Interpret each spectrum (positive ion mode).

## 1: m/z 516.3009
87.0446|0.01 89.0599|0.02 [C4H9O2+] 101.0619|0.01 111.0444|0.03 [C6H7O2+] 129.0569|0.01 133.0862|0.03 [C6H13O3+] 137.0590|0.01 [C8H9O2+] 155.0712|0.09 [C8H11O3+] 173.0802|0.23 [C8H13O4+] 177.1118|0.02 [C8H17O4+] 199.0921|0.01 199.1052|0.01 217.1070|0.08 [C10H17O5+] 261.1331|0.09 [C12H21O6+] 283.1818|0.01 305.1585|0.04 305.1958|0.01 349.1773|0.03 349.2155|0.01 371.2305|0.05 389.1803|0.01 393.1997|0.01 393.2204|0.01 401.1791|0.01 437.2257|0.01 437.2433|0.02 481.2630|0.28 [C22H41O11+ (loss of H2O + NH3)] 481.3200|0.01 498.2029|0.01 498.7417|0.01 499.2740|0.17 [C22H43O12+ (loss of NH3)] 507.7345|0.01 514.6735|0.01 516.3001|1.00 [C22H46NO12+ (precursor)]
Assignment: Best ion formula, uncertain: C22H46NO12+. The call may need more than this one scan. Retention time: 19 s.

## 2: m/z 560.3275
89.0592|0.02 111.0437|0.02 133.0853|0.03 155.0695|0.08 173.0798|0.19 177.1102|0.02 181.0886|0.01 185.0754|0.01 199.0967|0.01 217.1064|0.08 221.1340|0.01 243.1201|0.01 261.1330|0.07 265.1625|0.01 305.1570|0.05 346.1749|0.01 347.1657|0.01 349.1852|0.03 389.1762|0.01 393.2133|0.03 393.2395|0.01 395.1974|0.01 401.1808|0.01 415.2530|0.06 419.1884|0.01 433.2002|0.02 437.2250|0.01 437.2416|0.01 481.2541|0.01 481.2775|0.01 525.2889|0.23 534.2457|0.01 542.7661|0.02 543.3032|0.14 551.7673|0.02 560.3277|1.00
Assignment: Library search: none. Formula: undetermined. Neutral losses: NH3 to 543.3032, H2O + NH3 to 525.2889. By mass alone: 89.0592 C4H9O2+. Retention time: 19 s.

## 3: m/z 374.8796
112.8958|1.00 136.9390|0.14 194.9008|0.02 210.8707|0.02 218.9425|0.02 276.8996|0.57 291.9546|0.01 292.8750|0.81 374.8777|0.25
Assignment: Likely inorganic or metal-containing ion. Retention time: 22 s.

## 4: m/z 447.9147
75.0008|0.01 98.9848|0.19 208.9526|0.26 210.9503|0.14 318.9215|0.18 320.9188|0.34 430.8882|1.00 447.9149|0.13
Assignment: Likely inorganic or metal-containing ion. Retention time: 43 s.

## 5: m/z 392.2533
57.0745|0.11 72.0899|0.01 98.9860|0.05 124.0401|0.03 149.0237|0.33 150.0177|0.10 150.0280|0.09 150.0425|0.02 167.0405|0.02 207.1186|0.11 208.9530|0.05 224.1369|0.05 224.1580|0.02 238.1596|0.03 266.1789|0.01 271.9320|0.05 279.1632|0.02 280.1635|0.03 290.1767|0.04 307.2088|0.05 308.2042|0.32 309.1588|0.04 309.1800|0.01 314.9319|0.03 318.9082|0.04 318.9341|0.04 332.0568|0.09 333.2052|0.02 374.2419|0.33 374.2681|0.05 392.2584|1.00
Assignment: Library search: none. Formula: undetermined. Neutral losses: H2O to 374.2419. By mass alone: 124.0401 C6H6NO2+. Retention time: 44 s.

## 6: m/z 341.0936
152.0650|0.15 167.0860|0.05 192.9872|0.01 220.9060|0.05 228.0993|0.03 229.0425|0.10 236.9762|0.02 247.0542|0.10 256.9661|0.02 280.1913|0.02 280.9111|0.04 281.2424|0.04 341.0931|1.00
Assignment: Likely formula C19H17O4P ([M+H]+, ion C19H18O4P+). Retention time: 55 s.

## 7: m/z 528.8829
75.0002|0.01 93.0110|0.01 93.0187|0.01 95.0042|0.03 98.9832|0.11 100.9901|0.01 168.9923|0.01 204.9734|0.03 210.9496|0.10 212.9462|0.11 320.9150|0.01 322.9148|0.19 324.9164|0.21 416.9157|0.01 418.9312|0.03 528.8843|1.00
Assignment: Likely inorganic or metal-containing ion. Retention time: 58 s.

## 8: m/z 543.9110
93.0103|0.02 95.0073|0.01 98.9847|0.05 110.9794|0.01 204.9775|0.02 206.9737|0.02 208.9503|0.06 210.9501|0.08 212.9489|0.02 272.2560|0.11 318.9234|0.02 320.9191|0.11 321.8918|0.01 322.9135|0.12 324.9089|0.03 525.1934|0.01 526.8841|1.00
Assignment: Likely inorganic or metal-containing ion. Retention time: 58 s.

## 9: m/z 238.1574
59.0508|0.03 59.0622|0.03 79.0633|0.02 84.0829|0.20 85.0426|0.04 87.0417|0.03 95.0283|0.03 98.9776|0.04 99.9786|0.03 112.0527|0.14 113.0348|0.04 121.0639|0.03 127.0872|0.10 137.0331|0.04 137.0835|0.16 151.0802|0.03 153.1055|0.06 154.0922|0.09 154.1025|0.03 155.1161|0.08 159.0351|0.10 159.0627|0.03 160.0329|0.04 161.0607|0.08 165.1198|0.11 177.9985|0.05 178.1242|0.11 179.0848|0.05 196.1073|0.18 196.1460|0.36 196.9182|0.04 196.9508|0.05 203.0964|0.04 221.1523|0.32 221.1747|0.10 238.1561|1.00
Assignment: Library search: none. Formula: undetermined. Neutral losses: C2H2O to 196.1460, C3H9N to 179.0848. By mass alone: 127.0872 C6H11N2O+. Retention time: 71 s.

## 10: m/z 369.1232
152.0621|0.04 153.0718|0.02 153.0974|0.01 215.0289|0.07 228.0986|0.02 233.0316|0.04 251.0439|0.04 267.1684|0.07 268.1698|0.16 268.2742|0.01 287.1393|0.03 309.1630|0.01 309.2027|0.01 326.0440|0.01 327.0780|1.00 [C18H16O4P+ (loss of C3H6)] 328.1750|0.02 369.1257|0.77 [C21H22O4P+ (precursor)]
Assignment: Tentatively 2-Isopropylphenyl diphenyl phosphate, CC(C)c1ccccc1OP(=O)(Oc1ccccc1)Oc1ccccc1 (C21H21O4P, [M+H]+). This scan alone may not settle the call. Retention time: 86 s.
Chance of each structure for C21H21O4P [M+H]+: 0.70 2-Isopropylphenyl diphenyl phosphate, CC(C)c1ccccc1OP(=O)(Oc1ccccc1)Oc1ccccc1; 0.30 none of these

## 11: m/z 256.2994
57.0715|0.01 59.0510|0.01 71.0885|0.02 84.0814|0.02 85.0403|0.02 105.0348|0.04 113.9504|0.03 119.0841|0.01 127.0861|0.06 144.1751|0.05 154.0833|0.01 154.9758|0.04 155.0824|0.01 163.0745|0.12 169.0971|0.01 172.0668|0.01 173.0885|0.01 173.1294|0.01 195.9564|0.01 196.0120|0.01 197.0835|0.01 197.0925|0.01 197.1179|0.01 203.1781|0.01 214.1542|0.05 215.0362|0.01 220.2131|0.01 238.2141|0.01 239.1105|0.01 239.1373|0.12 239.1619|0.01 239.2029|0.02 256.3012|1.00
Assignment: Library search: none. Formula: undetermined. By mass alone: 144.1751 C9H22N+. Retention time: 122 s.

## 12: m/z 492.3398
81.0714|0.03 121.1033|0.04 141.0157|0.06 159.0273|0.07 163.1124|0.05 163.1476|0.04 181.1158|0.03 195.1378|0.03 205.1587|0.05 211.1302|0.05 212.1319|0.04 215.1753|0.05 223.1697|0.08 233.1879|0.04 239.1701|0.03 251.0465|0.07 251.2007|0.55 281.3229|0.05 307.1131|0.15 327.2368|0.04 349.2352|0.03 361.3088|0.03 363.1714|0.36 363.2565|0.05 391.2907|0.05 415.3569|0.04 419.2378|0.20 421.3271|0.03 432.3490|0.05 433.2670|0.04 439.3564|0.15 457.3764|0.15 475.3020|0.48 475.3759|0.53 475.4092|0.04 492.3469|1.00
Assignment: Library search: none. Formula: undetermined. By mass alone: 163.1476 C12H19+, 163.1124 C11H15O+. Retention time: 123 s.

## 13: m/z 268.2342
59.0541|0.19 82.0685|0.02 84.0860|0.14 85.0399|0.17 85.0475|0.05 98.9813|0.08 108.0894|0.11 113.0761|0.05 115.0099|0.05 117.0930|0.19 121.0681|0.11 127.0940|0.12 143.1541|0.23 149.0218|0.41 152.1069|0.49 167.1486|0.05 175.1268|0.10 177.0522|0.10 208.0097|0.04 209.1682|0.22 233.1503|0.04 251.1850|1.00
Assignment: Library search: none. Formula: undetermined. By mass alone: 143.1541 C8H19N2+. Retention time: 181 s.

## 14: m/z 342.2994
72.0485|0.05 129.0475|0.01 282.2589|0.02 283.1631|0.03 296.2942|1.00 [C19H38NO+ (loss of CH2O2)] 296.3338|0.04 324.1956|0.04 324.2256|0.13 324.2418|0.02 325.3007|0.03 342.3020|0.40 [C20H40NO3+ (precursor)]
Assignment: Tentatively CCCCCCCCCCCCCCCN1CC(O)CC1C(=O)O or a related isomer (C20H39NO3, [M+H]+). Retention time: 187 s.
Chance of each structure for C20H39NO3 [M+H]+: 0.52 CCCCCCCCCCCCCCCN1CC(O)CC1C(=O)O; 0.04 2-acetamidooctadecanoic acid, CCCCCCCCCCCCCCCCC(NC(C)=O)C(=O)O; 0.44 none of these

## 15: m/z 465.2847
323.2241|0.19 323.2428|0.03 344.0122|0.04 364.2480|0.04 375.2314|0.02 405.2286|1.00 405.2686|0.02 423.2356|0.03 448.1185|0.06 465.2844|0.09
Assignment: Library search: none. Tentative formulas, best first: C26H41O7+ (score 0.56, explains 78%). The first would be C26H40O7 as [M+H]+. Assuming C26H41O7+: fragment formulas: 405.2286 C23H33O6+, 323.2241 C19H31O4+. Retention time: 187 s.

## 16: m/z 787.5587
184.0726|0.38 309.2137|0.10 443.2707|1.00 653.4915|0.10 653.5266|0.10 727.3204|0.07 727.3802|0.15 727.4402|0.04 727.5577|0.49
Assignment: Best ion formula, uncertain: C42H80N2O9P+. Retention time: 196 s.

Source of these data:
Source: Homo sapiens
Study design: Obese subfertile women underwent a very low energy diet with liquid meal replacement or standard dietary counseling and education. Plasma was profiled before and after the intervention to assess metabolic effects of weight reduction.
Material: plasma
Project: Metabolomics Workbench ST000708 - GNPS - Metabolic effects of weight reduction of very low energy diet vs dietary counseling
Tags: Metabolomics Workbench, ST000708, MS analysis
